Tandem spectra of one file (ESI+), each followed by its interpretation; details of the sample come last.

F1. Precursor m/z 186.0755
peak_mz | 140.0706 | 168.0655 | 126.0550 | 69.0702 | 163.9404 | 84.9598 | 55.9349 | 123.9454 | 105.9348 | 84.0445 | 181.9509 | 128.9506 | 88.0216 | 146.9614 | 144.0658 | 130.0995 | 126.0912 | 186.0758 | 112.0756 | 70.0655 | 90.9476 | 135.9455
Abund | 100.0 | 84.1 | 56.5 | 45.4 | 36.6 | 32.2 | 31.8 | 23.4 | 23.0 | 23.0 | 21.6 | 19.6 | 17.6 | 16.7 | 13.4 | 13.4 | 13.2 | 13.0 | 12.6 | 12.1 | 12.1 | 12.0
ann | C7H10NO2+ loss of CH2O2 | C8H10NO3+ loss of H2O | C6H8NO2+ loss of C2H4O2 | C5H9+ | - | - | - | - | - | C4H6NO+ | - | - | - | - | C6H10NO3+ loss of C2H2O | - | - | C8H12NO4+ precursor | C6H10NO+ loss of C2H2O3 | C4H8N+ | - | -
Assignment: Likely formula C8H11NO4 ([M+H]+, ion C8H12NO4+). Elutes at 0.8 min.

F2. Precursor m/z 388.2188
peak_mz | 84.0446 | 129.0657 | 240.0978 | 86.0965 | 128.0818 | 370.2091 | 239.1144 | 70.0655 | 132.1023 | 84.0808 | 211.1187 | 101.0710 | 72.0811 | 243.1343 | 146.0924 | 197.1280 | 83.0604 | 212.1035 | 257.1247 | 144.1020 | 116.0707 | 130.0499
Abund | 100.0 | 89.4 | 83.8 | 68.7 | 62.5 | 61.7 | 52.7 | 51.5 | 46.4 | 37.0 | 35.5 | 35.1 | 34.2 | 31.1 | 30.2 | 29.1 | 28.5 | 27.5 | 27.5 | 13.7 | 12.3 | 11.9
ann | C4H6NO+ | C5H9N2O2+ | C10H14N3O4+ | C5H12N+ | C5H10N3O+ | C16H28N5O5+ loss of H2O | C10H15N4O3+ | C4H8N+ | C6H14NO2+ | C5H10N+ | - | C4H9N2O+ | C4H10N+ | C11H19N2O4+ | C5H12N3O2+ | C10H17N2O2+ | C4H7N2+ | C9H14N3O3+ | C10H17N4O4+ | C7H14NO2+ | C5H10NO2+ | C5H8NO3+
Assignment: [M+H]+ of C16H29N5O6; a weak lead is Gln-Gln-Leu, CC(C)CC(NC(=O)C(CCC(N)=O)NC(=O)C(N)CCC(N)=O)C(=O)O or something close to it. Likely class: Polypeptides. Elutes at 0.8 min.
Candidates for C16H29N5O6 [M+H]+, with the chance of each: Gln-Gln-Leu, CC(C)CC(NC(=O)C(CCC(N)=O)NC(=O)C(N)CCC(N)=O)C(=O)O 0.43 | Gln-Gln-Ile, CCC(C)C(NC(=O)C(CCC(N)=O)NC(=O)C(N)CCC(N)=O)C(=O)O 0.10 | something else 0.47

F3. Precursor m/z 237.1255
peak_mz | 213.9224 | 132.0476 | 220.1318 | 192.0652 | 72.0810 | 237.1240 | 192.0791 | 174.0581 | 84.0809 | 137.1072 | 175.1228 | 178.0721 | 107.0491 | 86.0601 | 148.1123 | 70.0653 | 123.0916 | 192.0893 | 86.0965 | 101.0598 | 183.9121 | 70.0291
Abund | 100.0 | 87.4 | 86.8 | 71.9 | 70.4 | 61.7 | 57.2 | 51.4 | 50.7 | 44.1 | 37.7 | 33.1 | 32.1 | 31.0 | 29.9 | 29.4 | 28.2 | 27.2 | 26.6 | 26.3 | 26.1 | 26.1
ann | - | - | - | C10H10NO3+ loss of C2H7N | C4H10N+ | C12H17N2O3+ precursor | C11H12O3+• | - | C5H10N+ | C8H13N2+ | C11H15N2+ loss of CH2O3 | - | C7H7O+ | C4H8NO+ | C10H14N+ loss of C2H3NO3 | C4H8N+ | C7H11N2+ | C10H12N2O2+• | C5H12N+ | C5H9O2+ | - | C3H4NO+
Assignment: Ion formula probably C12H17N2O3+. Elutes at 0.8 min.

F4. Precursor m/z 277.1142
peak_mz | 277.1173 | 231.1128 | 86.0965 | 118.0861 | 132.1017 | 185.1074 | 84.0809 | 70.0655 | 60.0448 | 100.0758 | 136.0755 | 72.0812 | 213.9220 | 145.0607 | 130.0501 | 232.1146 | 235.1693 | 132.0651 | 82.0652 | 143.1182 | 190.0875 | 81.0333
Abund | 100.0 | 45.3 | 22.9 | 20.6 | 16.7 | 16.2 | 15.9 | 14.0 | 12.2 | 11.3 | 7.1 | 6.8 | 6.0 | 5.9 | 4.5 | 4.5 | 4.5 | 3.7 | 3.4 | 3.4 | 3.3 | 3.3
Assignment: By mass alone: 145.0607 C5H9N2O3+, 132.0651 C5H10NO3+, 130.0501 C5H8NO3+, 118.0861 C5H12NO2+, 86.0965 C5H12N+, 84.0809 C5H10N+, 82.0652 C5H8N+, 72.0812 C4H10N+, 70.0655 C4H8N+, 60.0448 C2H6NO+. Possible markers: 86.0965 (leucine or isoleucine immonium), 84.0809 (lysine or pipecolate immonium), 70.0655 (proline immonium). Elutes at 0.8 min.

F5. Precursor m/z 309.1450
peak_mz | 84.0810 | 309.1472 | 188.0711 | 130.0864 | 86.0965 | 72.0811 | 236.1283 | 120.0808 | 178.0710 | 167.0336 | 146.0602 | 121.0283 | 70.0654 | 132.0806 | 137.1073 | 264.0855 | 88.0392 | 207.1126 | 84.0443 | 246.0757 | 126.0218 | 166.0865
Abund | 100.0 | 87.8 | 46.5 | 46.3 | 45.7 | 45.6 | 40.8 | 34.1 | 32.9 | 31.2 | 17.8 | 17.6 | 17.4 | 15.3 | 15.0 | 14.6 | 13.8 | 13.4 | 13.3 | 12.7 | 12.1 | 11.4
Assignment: Tentative formulas, best first: C15H21N2O5+ (score 0.53, explains 100%). If right, neutral C15H20N2O5, [M+H]+. Under C15H21N2O5+: fragments: 264.0855 C13H14NO5+, 246.0757 C13H12NO4+, 236.1283 C13H18NO3+, 207.1126 C11H15N2O2+, 188.0711 C11H10NO2+, 178.0710 C6H12NO5+, 167.0336 C8H7O4+, 166.0865 C9H12NO2+, 146.0602 C9H8NO+, 137.1073 C8H13N2+, 132.0806 C9H10N+, 130.0864 C6H12NO2+, 121.0283 C7H5O2+, 120.0808 C8H10N+, 88.0392 C3H6NO2+, 86.0965 C5H12N+, 84.0810 C5H10N+, 84.0443 C4H6NO+, 72.0811 C4H10N+, 70.0654 C4H8N+. Elutes at 0.9 min.

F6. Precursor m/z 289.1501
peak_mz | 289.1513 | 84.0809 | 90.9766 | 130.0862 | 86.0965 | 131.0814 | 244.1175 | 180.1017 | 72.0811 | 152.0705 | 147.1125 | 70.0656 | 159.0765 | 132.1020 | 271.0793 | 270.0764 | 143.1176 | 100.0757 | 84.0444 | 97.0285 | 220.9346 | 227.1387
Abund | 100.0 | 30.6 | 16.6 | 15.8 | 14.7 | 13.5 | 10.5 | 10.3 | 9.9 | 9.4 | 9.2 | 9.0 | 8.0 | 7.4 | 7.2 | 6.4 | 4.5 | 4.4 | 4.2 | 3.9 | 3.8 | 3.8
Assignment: By mass alone: 147.1125 C6H15N2O2+, 131.0814 C5H11N2O2+, 86.0965 C5H12N+, 84.0809 C5H10N+, 84.0444 C4H6NO+, 72.0811 C4H10N+, 70.0656 C4H8N+. Possible markers: 86.0965 (leucine or isoleucine immonium), 84.0809 (lysine or pipecolate immonium), 70.0656 (proline immonium). Elutes at 0.9 min.

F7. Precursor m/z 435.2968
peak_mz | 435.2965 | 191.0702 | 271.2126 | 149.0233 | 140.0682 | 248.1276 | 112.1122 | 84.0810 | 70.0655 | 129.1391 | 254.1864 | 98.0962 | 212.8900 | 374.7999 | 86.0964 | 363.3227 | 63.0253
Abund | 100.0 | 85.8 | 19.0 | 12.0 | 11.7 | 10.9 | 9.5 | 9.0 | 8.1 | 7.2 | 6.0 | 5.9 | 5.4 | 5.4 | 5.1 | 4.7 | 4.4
ann | C23H39N4O4+ precursor | C11H11O3+ | C13H27N4O2+ | C8H5O3+ | - | C14H18NO3+ | C7H14N+ | C5H10N+ | C4H8N+ | C7H17N2+ | C13H24N3O2+ | C6H12N+ | - | - | C5H12N+ | - | -
Assignment: Ion formula probably C23H39N4O4+. A better scan would help confirm this. Elutes at 1.1 min.

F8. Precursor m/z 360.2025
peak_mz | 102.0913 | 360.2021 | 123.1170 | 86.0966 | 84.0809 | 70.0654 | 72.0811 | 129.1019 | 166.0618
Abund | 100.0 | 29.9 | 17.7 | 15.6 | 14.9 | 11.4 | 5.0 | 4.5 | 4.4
ann | C5H12NO+ | C17H30NO7+ precursor | C9H15+ | C5H12N+ | C5H10N+ | C4H8N+ | C4H10N+ | - | -
Assignment: Likely formula C17H29NO7 ([M+H]+, ion C17H30NO7+). Elutes at 1.3 min.
Candidates for C17H29NO7 [M+H]+, with the chance of each: CC1(C)CC(OC(=O)CC(CC(=O)O)C(=O)O)CC(C)(C)N1CCO (in silico) 0.13 | something else 0.87

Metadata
Organism or sample type: Mus musculus
Acquired on: Q Exactive
Preparation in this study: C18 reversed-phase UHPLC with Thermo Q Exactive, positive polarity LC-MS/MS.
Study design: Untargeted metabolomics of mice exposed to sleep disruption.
This injection: treatment: sleep disruption (group not specified); strain: C57BL/6N; method: C18 reversed-phase UHPLC, positive mode, Q Exactive
Dataset: ONR MouseStudy
